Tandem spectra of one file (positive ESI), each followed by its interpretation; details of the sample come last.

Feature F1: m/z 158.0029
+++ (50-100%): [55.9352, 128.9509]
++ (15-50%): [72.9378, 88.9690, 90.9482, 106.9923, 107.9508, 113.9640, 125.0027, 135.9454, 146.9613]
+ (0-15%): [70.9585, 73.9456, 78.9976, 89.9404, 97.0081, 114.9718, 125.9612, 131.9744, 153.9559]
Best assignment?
Reads as inorganic or metal-containing ion. (p = 0.80). tR 0.1 min.

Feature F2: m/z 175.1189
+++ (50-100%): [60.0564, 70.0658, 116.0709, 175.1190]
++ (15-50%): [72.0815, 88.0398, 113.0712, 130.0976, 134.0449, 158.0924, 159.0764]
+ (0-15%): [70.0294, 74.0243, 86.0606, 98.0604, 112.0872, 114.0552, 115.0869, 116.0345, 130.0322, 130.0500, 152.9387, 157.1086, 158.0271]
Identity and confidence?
[M+H]+ of C6H14N4O2, probably Arginine, NC(N)=NCCCC(N)C(=O)O. (p = 0.89). tR 0.3 min.
Annotated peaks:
  175.1190 = C6H15N4O2+ precursor
  158.0924 = C6H12N3O2+ (NH3 lost)
  157.1086 = C6H13N4O+ (H2O lost)
  130.0976 = C5H12N3O+ (CH3NO lost)
  116.0709 = C5H10NO2+ from *CCCC(N)C(=O)O
  115.0869 = C5H11N2O+ (CH4N2O lost)
  114.0552 = C5H8NO2+ (CH7N3 lost)
  113.0712 = C5H9N2O+ (CH6N2O lost)
  112.0872 = C5H10N3+ (CH5NO2 lost)
  98.0604 = C5H8NO+ (CH7N3O lost)
  88.0398 = C3H6NO2+ (C3H9N3 lost)
  86.0606 = C4H8NO+ (C2H7N3O lost)
  74.0243 = C2H4NO2+ (C4H11N3 lost)
  72.0815 = C4H10N+ (C2H5N3O2 lost)
  70.0658 = C4H8N+ (C2H7N3O2 lost)
  70.0294 = C3H4NO+ (C3H11N3O lost)
Possible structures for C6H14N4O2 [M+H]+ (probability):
  Arginine, NC(N)=NCCCC(N)C(=O)O 0.89
  none of these 0.11

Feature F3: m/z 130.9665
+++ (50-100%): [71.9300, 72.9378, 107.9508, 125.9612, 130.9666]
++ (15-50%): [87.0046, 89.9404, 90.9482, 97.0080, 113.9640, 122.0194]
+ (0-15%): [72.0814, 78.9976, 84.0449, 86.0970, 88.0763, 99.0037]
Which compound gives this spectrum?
Reads as iron adduct ion (FeC2H5NO2+). (p = 0.97). tR 0.1 min.

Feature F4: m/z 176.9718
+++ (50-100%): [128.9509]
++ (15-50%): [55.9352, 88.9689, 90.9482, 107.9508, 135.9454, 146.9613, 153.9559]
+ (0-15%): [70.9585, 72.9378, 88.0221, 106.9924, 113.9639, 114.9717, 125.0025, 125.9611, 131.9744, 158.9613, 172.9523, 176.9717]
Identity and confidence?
Reads as inorganic or metal-containing ion. (p = 0.80). tR 0.1 min.

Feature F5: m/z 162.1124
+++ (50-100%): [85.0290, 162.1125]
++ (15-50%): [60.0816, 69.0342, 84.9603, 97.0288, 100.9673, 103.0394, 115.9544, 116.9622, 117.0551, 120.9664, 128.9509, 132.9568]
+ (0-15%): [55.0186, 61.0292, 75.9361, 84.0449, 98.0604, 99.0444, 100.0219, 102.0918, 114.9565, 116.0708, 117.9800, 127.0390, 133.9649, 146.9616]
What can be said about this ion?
The ion is C7H16NO3+. This scan alone may not settle the call. tR 0.3 min.

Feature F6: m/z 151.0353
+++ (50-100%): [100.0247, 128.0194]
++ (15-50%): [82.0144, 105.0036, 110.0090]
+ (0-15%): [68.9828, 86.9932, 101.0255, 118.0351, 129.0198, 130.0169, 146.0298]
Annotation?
Reads as magnesium adduct ion (MgC5H7N2O2+). (p = 0.79). tR 0.2 min.

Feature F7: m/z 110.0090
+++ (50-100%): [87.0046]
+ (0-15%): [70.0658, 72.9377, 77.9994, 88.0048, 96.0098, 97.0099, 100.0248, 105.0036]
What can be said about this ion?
Reads as magnesium adduct ion (MgC3H4NO2+). (p = 0.94). tR 0.1 min.

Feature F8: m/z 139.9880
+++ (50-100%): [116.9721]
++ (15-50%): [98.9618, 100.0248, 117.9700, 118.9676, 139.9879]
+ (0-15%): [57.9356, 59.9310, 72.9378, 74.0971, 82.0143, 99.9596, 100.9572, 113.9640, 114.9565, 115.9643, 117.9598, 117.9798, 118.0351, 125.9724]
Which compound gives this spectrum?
Reads as inorganic or metal-containing ion. (p = 0.65). tR 0.2 min.

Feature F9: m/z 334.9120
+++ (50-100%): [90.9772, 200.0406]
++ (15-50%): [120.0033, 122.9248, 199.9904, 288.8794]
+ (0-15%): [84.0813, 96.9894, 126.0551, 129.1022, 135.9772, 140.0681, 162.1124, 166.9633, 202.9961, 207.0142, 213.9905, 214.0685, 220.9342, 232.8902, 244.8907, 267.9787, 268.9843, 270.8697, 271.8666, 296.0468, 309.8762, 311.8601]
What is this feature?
Reads as inorganic or metal-containing ion. This scan alone may not settle the call. (p = 0.78). tR 0.2 min.

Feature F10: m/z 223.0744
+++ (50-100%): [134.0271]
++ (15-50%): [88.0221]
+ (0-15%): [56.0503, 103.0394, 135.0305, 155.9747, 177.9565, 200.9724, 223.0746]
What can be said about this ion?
[M+H]+ of C7H14N2O4S, probably Cystathionine, NC(CCSCC(N)C(=O)O)C(=O)O. Likely class: Carboxylic acids and derivatives. (p = 0.74). tR 0.3 min.
Annotated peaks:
  223.0746 = C7H15N2O4S+ precursor
  134.0271 = C4H8NO2S+ (C3H7NO2 lost)
  103.0394 = C4H7O3+ (C3H8N2OS lost)
  88.0221 = C3H6NS+ (C4H9NO4 lost)
  56.0503 = C3H6N+ (C4H9NO4S lost)
Possible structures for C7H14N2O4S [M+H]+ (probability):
  Cystathionine, NC(CCSCC(N)C(=O)O)C(=O)O 0.74
  none of these 0.26

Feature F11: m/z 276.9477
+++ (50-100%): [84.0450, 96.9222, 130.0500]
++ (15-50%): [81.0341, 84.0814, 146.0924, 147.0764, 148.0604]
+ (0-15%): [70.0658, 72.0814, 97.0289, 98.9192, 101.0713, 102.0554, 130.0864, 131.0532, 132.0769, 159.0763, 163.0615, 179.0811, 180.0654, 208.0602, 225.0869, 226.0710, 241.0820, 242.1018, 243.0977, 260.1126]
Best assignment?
Low-mass fragments fit 72.0814 C4H10N+. tR 0.2 min.

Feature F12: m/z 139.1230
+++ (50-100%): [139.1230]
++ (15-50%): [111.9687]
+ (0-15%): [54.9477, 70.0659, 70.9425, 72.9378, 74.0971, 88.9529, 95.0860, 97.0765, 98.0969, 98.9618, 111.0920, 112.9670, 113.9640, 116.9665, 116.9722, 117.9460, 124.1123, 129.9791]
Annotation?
Tentative composition C8H15N2+. This ion alone may not settle the call. tR 0.1 min.

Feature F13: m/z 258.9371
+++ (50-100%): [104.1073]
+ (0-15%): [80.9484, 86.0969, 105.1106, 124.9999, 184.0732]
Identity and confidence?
Unknown. tR 0.2 min.

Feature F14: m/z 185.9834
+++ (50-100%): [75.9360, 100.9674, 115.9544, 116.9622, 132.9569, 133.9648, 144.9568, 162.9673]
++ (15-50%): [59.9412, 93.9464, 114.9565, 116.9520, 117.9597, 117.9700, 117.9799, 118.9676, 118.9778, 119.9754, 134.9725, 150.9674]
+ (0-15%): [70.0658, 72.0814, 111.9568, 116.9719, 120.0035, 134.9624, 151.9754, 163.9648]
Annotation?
Reads as inorganic or metal-containing ion. (p = 0.80). tR 0.2 min.

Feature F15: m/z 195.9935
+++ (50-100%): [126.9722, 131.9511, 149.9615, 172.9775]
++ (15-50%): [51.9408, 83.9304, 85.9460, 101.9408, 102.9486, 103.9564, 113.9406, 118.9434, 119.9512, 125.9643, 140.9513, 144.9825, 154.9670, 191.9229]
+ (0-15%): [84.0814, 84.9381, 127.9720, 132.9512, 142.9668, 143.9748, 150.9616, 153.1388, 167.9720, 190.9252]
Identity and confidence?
Reads as inorganic or metal-containing ion. (p = 0.80). tR 0.2 min.

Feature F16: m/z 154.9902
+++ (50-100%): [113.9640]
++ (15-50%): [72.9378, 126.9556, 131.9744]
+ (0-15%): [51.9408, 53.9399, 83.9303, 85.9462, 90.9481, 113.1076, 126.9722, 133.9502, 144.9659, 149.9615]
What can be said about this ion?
Reads as inorganic or metal-containing ion. (p = 0.80). tR 0.2 min.

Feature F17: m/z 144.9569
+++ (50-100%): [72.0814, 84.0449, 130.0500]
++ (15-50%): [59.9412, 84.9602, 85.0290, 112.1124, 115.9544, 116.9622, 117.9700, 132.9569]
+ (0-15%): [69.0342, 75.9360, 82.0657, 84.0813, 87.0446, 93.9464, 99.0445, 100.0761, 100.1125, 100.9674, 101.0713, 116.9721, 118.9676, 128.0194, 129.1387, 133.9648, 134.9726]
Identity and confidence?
Reads as inorganic or metal-containing ion. This scan alone may not settle the call. (p = 0.78). tR 0.2 min.

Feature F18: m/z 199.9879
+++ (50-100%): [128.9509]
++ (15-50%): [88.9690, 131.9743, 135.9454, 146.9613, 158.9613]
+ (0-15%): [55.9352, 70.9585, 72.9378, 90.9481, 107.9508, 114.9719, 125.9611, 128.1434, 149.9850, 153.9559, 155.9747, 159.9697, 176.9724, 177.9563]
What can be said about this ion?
Reads as inorganic or metal-containing ion. (p = 0.80). tR 0.1 min.

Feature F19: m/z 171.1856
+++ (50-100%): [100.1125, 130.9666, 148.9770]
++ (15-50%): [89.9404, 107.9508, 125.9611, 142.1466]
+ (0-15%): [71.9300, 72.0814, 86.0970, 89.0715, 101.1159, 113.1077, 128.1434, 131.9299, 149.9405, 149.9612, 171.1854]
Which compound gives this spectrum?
The ion is C10H23N2+. This scan alone may not settle the call. Some main peaks are unassigned, so the spectrum may be mixed. tR 0.1 min.

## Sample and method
Organism: Homo sapiens
MS platform: Q Exactive
Study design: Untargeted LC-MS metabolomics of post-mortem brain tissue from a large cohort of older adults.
Material: brain tissue
Dataset: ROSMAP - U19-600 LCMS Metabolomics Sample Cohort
Keywords: brain
